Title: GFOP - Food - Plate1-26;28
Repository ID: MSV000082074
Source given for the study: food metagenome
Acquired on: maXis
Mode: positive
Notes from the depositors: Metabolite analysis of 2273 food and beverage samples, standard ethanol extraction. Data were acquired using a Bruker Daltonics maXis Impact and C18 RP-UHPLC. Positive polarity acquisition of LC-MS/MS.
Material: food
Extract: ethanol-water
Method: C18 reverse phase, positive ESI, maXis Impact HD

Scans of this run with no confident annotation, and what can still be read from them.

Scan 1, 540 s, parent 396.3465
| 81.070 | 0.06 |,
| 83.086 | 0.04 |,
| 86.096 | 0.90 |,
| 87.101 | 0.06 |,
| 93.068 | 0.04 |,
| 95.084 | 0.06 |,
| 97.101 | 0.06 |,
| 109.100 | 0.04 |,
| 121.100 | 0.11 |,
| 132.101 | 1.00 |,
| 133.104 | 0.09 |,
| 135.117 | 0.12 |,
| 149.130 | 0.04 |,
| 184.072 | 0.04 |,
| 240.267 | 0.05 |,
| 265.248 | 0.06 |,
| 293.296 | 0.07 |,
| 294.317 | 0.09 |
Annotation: A weak lead: FA 18:1 amide of leucine, C24H45NO3, [M+H]+. Estimated probability 0.65.
Peak assignments: m/z 240.267 C16H34N+ | m/z 135.117 C10H15+ | m/z 132.101 C6H14NO2+ | m/z 121.100 C9H13+ | m/z 109.100 C8H13+ | m/z 97.101 C7H13+ | m/z 95.084 C7H11+ | m/z 93.068 C7H9+ | m/z 86.096 C5H12N+ | m/z 81.070 C6H9+

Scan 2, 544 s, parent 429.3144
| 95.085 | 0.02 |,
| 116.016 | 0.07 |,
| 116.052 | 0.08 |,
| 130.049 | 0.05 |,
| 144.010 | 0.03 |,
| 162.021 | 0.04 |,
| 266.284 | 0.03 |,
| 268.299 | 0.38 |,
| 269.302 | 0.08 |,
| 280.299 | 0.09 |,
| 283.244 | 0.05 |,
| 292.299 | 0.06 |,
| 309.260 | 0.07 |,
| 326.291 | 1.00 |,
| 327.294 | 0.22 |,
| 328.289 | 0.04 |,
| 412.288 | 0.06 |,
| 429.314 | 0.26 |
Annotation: Likely formula C23H44N2O3S ([M+H]+, ion C23H45N2O3S+). Estimated probability 0.76.
Peak assignments: m/z 429.314 C23H45N2O3S+ (precursor) | m/z 412.288 C23H42NO3S+ (loss of NH3) | m/z 309.260 C20H37S+ | m/z 292.299 C20H38N+ | m/z 283.244 C18H35S+ | m/z 280.299 C19H38N+ | m/z 268.299 C18H38N+ | m/z 130.049 C5H8NO3+ | m/z 116.052 C5H10NS+ | m/z 116.016 C4H6NOS+
Structure candidates for C23H44N2O3S [M+H]+, most likely first: 10% CCCCCCCCCCCCCCCCCC1NC(C(=O)NCC(=O)O)CS1 (in silico) | 7% CCCCCCCCC=CCCCCCCCCNC(CS)C(=O)NCC(=O)O (in silico) | 83% none of these

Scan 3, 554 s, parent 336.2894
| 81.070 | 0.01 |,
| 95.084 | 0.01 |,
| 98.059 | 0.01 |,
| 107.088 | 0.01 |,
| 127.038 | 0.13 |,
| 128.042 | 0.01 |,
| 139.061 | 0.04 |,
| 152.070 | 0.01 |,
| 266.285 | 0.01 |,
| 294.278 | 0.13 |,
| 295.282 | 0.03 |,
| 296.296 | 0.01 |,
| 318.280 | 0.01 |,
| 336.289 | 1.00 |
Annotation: The ion is C21H38NO2+. Estimated probability 0.95.
Peak assignments: m/z 336.289 C21H38NO2+ (precursor) | m/z 294.278 C19H36NO+ (loss of C2H2O) | m/z 152.070 C8H10NO2+ | m/z 139.061 C7H9NO2+• | m/z 98.059 C5H8NO+ | m/z 81.070 C6H9+
Structure candidates, most likely first: 10% N-acetyl-N-hexadecan-8-ylprop-2-ynamide, C#CC(=O)N(C(C)=O)C(CCCCCCC)CCCCCCCC as [M+H]+ | 9% 3alpha-hydroxy-5alpha-pregnan-20-one, CC(=O)C1CCC2C3CCC4CC(O)CCC4(C)C3CCC12C as [M+NH4]+ | 4% Methasterone, CC1CC2(C)C(CCC3C2CCC2(C)C3CCC2(C)O)CC1=O as [M+NH4]+ | 77% none of these

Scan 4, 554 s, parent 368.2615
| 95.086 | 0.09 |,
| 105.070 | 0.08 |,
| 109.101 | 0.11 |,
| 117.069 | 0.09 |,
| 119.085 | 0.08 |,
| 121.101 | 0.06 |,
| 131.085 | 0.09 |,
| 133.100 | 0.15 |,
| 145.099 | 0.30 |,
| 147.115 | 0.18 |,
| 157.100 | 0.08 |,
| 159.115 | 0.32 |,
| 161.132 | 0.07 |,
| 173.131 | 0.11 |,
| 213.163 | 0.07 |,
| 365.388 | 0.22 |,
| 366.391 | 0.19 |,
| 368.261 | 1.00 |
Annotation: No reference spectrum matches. No confident formula. Low-mass fragments fit 161.132 C12H17+, 159.115 C12H15+, 157.100 C12H13+, 133.100 C10H13+, 131.085 C10H11+, 121.101 C9H13+, 119.085 C9H11+, 117.069 C9H9+, 109.101 C8H13+.

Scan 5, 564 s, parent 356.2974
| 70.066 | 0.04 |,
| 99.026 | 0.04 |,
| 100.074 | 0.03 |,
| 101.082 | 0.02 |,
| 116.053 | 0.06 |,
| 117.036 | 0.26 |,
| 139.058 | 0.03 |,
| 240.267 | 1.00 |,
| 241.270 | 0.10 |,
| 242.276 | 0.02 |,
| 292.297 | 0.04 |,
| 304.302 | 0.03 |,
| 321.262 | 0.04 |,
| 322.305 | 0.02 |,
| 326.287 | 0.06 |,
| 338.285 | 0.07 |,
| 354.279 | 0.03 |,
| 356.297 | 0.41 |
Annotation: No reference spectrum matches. Formula candidates: C21H42NOS+ (60% of fragment height). If right, neutral C21H41NOS, [M+H]+. Under C21H42NOS+: assigned ions: 338.285 C21H40NS+, 326.287 C20H40NS+, 292.297 C20H38N+, 240.267 C16H34N+, 117.036 C5H9OS+, 116.053 C5H10NS+.

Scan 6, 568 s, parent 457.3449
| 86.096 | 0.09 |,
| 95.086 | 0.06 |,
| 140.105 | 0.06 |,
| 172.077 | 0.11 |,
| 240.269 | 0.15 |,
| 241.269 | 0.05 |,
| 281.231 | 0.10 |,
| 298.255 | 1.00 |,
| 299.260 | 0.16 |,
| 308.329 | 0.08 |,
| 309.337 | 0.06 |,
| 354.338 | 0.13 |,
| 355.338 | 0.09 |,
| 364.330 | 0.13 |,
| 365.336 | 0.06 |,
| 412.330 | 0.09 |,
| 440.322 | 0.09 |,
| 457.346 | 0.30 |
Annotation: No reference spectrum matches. Formula candidates: C25H49N2O3S+ (47% of fragment height). If right, neutral C25H48N2O3S, [M+H]+. Under C25H49N2O3S+: fragments: 355.338 C23H47S+, 308.329 C21H42N+, 298.255 C18H36NS+, 172.077 C8H14NOS+, 140.105 C8H14NO+, 95.086 C7H11+, 86.096 C5H12N+.

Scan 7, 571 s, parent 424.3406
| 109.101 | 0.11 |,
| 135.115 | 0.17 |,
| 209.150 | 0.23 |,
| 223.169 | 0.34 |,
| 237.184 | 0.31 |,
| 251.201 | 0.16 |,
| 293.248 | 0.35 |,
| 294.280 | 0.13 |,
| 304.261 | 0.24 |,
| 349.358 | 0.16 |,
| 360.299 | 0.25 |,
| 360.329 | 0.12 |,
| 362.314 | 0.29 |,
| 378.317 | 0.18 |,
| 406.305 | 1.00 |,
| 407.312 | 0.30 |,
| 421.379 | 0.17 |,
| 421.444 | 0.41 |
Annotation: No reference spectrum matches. No confident formula. Losses from the precursor: NH3 to 407.312. Low-mass fragments fit 109.101 C8H13+.

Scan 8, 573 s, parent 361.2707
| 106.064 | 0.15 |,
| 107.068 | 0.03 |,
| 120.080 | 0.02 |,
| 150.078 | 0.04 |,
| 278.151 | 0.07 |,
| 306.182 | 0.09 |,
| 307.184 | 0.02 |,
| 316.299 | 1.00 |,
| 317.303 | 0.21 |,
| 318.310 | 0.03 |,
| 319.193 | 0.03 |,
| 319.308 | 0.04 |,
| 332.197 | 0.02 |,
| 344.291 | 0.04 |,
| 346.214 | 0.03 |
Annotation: The ion is C21H38NaO3+. This ion alone may not settle the call. Much of the strong signal is not assigned to this ion.

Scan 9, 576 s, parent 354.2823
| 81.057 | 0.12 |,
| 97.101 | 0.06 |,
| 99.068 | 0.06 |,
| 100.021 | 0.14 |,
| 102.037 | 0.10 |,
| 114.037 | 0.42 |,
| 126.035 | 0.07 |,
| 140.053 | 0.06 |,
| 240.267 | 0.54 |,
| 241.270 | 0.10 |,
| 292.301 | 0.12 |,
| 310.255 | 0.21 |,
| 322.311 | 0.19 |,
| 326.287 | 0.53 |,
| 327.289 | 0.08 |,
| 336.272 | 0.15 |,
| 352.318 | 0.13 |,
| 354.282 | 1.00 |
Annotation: Ion formula probably C21H40NOS+. Estimated probability 0.54.
Peak assignments: m/z 354.282 C21H40NOS+ (precursor) | m/z 336.272 C21H38NS+ (loss of H2O) | m/z 326.287 C20H40NS+ (loss of CO) | m/z 310.255 C19H36NS+ (loss of C2H4O) | m/z 240.267 C16H34N+ | m/z 114.037 C5H8NS+ | m/z 102.037 C4H8NS+ | m/z 100.021 C4H6NS+ | m/z 97.101 C7H13+

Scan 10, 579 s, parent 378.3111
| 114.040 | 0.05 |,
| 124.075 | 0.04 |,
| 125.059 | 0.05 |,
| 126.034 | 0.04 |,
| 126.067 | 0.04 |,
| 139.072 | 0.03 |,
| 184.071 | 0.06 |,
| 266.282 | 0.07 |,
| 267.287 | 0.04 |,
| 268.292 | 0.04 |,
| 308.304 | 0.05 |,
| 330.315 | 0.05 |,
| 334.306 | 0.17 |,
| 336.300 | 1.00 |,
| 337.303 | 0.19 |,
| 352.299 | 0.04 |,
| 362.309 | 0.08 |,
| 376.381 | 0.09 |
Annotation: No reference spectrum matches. Formula candidates: C22H40N3O2+ (41% of fragment height).

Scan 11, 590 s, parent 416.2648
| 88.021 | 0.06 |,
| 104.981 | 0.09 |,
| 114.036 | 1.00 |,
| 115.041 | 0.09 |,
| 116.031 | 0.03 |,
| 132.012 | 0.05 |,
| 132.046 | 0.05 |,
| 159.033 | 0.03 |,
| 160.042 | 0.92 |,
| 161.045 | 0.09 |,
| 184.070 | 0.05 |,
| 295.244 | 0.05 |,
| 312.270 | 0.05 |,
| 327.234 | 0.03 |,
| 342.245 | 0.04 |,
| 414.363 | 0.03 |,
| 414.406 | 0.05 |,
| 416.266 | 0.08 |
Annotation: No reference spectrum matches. Formula candidates: C22H42NO2S2+ (76% of fragment height).

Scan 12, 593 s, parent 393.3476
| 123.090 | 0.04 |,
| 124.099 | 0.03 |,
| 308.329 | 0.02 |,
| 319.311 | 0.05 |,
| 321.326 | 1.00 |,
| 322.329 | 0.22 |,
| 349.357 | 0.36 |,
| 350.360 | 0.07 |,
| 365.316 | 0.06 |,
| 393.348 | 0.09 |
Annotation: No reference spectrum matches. Formula candidates: C24H45N2O2+ (59% of fragment height). If right, neutral C24H44N2O2, [M+H]+. Under C24H45N2O2+: fragment formulas: 349.357 C23H45N2+, 321.326 C21H41N2+, 123.090 C7H11N2+. Losses from the precursor: CO2 to 349.357.

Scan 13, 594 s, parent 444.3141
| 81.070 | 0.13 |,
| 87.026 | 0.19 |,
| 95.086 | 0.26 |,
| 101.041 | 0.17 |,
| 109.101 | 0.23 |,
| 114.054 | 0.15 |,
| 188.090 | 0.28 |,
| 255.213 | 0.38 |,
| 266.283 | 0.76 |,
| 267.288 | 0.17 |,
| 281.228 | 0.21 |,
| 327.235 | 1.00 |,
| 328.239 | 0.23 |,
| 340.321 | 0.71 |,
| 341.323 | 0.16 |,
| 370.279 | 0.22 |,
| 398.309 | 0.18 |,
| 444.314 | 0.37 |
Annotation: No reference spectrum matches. Formula candidates: C24H46NO4S+ (82% of fragment height). If right, neutral C24H45NO4S, [M+H]+. Under C24H46NO4S+: main product ions: 340.321 C21H42NO2+, 327.235 C19H35O2S+, 281.228 C18H33S+, 266.283 C18H36N+, 255.213 C16H31S+, 188.090 C8H14NO4+, 114.054 C5H8NO2+, 109.101 C8H13+, 101.041 C5H9S+, 95.086 C7H11+, 87.026 C4H7S+, 81.070 C6H9+.

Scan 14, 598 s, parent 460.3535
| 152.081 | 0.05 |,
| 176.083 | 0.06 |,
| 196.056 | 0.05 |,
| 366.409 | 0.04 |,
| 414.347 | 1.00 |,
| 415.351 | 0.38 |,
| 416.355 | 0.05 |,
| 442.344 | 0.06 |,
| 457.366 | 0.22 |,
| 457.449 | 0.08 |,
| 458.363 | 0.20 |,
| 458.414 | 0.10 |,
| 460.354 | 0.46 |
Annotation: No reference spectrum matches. Formula candidates: C27H46N3O3+ (41% of fragment height). Losses from the precursor: CH2O2 to 414.347.

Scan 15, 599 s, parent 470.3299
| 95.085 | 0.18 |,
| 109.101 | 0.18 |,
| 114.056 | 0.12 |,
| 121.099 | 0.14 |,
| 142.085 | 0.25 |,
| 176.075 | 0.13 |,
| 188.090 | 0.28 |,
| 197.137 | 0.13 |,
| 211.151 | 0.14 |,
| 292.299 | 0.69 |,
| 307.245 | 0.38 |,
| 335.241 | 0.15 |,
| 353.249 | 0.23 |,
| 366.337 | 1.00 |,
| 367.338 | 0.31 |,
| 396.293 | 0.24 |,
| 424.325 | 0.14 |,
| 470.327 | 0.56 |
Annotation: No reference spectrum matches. No confident formula. Low-mass fragments fit 109.101 C8H13+, 95.085 C7H11+.
